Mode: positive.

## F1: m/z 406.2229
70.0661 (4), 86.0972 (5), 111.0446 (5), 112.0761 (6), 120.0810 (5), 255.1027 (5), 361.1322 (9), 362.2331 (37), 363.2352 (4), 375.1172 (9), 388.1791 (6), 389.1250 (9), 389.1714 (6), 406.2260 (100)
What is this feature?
Precursor loses CO2 to 362.2331. Ion formula probably C22H32NO6+. Confidence 0.89. RT 267 s.

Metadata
Source given for the study: environmental samples
Extract: PPL solid-phase extraction
Method: laboratory 12
Material: algae extract 15% in marine DOM
Title: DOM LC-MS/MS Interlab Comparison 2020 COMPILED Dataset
